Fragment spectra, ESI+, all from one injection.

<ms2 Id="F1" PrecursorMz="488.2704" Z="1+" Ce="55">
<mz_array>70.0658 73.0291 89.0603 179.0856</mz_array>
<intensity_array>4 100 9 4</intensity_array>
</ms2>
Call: [M+NH4]+ of C20H38O12; best candidate, uncertain: O=C(O)CCOCCOCCOCCOCCOCCOCCOCCOCCC(=O)O. (p = 0.56). Observed at 314 s.
Ranked candidates for C20H38O12 [M+NH4]+: O=C(O)CCOCCOCCOCCOCCOCCOCCOCCOCCC(=O)O: 56%; O=C(CCC(=O)OCCOCCOCCOCCO)OCCOCCOCCOCCO: 5%; COC(=O)COCCOCCOCCOCCOCCOCCOCCOCC(=O)OC: 4%; not listed: 35%
Peak formulas, by exact mass: m/z 89.0603 C4H9O2+; m/z 73.0291 C3H5O2+

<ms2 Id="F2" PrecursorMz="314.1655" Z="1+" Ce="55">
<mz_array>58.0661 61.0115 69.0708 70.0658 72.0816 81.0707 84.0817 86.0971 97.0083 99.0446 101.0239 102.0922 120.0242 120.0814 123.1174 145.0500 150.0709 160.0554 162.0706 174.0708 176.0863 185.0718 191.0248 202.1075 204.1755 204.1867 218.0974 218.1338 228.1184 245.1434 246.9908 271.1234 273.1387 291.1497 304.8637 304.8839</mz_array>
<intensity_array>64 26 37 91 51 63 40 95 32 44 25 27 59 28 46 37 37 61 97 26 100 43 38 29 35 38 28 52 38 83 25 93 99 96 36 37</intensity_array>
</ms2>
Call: Low-mass fragments fit 123.1174 C9H15+, 120.0814 C8H10N+, 102.0922 C5H12NO+, 101.0239 C4H5O3+, 99.0446 C5H7O2+, 86.0971 C5H12N+, 81.0707 C6H9+, 70.0658 C4H8N+. Observed at 315 s.

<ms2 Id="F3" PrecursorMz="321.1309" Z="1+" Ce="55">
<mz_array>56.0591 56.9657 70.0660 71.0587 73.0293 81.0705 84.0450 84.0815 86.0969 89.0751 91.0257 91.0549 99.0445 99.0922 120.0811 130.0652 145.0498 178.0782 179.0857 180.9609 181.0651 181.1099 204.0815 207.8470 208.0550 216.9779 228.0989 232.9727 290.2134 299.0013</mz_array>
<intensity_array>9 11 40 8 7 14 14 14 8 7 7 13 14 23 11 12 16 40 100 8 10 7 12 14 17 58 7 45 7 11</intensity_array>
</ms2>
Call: Low-mass fragments fit 120.0811 C8H10N+, 99.0922 C5H11N2+, 99.0445 C5H7O2+, 91.0549 C7H7+, 86.0969 C5H12N+, 84.0815 C5H10N+, 84.0450 C4H6NO+, 81.0705 C6H9+. Observed at 315 s.

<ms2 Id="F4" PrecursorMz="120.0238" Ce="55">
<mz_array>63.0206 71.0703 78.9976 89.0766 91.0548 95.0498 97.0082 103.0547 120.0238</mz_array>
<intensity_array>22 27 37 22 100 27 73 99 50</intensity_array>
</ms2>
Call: No confident match or formula. Observed at 315 s.

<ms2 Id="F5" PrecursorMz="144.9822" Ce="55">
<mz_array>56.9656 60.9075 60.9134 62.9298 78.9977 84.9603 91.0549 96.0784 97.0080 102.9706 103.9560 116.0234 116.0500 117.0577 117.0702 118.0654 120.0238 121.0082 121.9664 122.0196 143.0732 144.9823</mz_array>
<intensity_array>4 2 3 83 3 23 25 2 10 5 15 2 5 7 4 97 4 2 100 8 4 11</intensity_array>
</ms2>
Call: Likely inorganic or metal-containing ion. (p = 0.80). Observed at 315 s.

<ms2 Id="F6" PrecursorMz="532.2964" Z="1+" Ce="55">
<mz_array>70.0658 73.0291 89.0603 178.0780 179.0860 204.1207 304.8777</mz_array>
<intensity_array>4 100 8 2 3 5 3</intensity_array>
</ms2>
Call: Tentative composition C22H46NO13+. The call may need more than this one scan. (p = 0.60). Observed at 316 s.
Ranked candidates for C22H42O13 [M+NH4]+: O=C(O)CCC(=O)OCCOCCOCCOCCOCCOCCOCCOCCOCCO (in silico): 7%; O=C(O)CCOCCOCCOCCOCCOCCOCCOCCOCCOCCC(=O)O: 5%; not listed: 88%
Peak formulas, by exact mass: m/z 89.0603 C4H9O2+; m/z 73.0291 C3H5O2+

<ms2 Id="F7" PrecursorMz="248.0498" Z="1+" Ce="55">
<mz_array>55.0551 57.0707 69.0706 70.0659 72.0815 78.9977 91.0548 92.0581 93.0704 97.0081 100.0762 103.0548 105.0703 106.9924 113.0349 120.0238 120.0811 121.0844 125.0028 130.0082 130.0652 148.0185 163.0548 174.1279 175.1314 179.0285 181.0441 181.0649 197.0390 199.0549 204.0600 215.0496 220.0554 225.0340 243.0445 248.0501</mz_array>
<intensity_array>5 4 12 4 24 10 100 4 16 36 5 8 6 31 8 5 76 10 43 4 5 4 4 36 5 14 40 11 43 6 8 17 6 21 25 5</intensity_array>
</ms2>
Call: Low-mass fragments fit 113.0349 C4H5N2O2+, 105.0703 C8H9+, 103.0548 C8H7+, 93.0704 C7H9+, 91.0548 C7H7+. Observed at 316 s.

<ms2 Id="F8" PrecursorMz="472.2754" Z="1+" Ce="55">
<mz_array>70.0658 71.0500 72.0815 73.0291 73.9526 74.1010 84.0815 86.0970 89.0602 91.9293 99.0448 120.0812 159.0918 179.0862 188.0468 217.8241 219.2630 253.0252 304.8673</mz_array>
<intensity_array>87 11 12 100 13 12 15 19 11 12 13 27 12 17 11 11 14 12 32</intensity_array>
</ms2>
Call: Low-mass fragments fit 120.0812 C8H10N+, 99.0448 C5H7O2+, 89.0602 C4H9O2+, 86.0970 C5H12N+, 84.0815 C5H10N+, 73.0291 C3H5O2+, 72.0815 C4H10N+, 70.0658 C4H8N+. Observed at 316 s.

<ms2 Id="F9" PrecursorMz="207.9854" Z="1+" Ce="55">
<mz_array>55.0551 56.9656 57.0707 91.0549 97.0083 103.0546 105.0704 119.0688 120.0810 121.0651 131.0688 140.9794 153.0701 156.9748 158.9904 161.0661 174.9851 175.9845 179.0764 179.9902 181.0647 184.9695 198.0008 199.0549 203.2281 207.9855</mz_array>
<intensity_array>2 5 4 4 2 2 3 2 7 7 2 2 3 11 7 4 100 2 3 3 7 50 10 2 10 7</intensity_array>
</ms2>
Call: Likely inorganic or metal-containing ion. (p = 0.80). Observed at 316 s.

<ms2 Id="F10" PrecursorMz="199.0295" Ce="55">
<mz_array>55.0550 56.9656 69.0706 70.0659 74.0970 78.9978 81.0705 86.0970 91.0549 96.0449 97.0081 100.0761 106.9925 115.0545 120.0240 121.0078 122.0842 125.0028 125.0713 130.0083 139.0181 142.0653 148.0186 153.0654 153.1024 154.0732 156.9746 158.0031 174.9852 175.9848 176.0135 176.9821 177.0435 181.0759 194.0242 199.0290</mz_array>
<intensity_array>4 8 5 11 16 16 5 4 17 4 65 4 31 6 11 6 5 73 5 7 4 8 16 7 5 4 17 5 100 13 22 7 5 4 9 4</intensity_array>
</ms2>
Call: Low-mass fragments fit 91.0549 C7H7+. Observed at 317 s.

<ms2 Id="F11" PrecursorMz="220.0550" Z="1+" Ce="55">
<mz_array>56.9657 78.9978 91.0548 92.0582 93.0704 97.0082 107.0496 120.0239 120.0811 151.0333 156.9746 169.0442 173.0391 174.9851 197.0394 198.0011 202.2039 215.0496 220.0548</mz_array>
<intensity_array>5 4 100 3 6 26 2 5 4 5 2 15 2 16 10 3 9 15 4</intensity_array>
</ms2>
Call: Low-mass fragments fit 93.0704 C7H9+, 91.0548 C7H7+. Observed at 317 s.

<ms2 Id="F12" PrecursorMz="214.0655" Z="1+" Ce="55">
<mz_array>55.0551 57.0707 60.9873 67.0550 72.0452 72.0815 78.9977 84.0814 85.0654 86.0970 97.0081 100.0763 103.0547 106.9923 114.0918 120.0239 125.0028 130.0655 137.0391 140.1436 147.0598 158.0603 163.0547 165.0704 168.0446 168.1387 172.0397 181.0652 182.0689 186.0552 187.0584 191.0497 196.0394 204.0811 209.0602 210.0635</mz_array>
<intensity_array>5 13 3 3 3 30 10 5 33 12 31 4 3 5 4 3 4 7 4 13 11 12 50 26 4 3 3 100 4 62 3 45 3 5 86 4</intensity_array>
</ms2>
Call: Low-mass fragments fit 85.0654 C5H9O+, 72.0815 C4H10N+. Observed at 318 s.

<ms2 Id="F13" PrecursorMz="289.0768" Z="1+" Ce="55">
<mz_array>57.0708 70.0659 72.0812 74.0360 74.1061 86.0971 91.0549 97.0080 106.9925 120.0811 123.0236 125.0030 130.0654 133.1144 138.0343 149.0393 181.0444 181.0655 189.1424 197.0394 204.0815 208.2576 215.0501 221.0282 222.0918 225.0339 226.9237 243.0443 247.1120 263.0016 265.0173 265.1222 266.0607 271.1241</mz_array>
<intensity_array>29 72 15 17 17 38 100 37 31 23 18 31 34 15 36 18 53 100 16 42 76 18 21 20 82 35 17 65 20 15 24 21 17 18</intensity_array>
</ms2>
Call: Low-mass fragments fit 130.0654 C9H8N+, 120.0811 C8H10N+, 86.0971 C5H12N+, 72.0812 C4H10N+, 70.0659 C4H8N+. Observed at 319 s.

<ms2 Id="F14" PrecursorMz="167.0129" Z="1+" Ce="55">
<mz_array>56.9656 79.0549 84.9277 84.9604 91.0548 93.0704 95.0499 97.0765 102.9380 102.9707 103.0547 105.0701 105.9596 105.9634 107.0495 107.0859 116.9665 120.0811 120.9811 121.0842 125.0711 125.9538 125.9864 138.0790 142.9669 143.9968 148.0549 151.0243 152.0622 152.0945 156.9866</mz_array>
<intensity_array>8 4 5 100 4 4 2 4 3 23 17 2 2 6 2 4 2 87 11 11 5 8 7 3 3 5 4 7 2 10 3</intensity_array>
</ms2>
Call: Unknown. Observed at 319 s.

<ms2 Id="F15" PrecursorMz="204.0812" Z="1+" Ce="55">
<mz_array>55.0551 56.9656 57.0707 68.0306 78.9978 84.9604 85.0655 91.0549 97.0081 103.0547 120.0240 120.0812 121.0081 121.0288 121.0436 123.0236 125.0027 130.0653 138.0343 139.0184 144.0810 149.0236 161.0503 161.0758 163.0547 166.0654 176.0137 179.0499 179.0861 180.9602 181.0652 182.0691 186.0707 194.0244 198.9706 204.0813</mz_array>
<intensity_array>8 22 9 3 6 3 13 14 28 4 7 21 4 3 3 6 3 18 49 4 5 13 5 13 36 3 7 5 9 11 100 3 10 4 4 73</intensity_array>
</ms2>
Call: Neutral losses: HNCO to 161.0758. Low-mass fragments fit 85.0655 C5H9O+. Observed at 319 s.

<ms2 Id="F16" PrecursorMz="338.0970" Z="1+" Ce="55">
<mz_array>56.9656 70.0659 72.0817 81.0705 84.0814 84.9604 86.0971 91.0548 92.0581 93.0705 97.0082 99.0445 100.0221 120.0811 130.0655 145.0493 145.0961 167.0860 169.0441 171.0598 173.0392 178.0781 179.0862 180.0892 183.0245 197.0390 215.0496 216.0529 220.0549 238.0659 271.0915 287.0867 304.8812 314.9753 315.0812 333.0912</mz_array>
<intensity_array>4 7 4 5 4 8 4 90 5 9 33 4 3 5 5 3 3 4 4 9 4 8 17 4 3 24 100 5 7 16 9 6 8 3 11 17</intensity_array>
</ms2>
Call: Low-mass fragments fit 130.0655 C9H8N+, 93.0705 C7H9+, 91.0548 C7H7+, 70.0659 C4H8N+. Observed at 319 s.

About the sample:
Source: Bacteroides fragilis
Instrument: Thermo Q-Exactive HF
Treatment: 13C-labelled inulin tracer
Time: 24 h
Material: microbial cells
Strain: ATCC 25285
Method: Fmoc-derivatization-LC-HRMS
Sample: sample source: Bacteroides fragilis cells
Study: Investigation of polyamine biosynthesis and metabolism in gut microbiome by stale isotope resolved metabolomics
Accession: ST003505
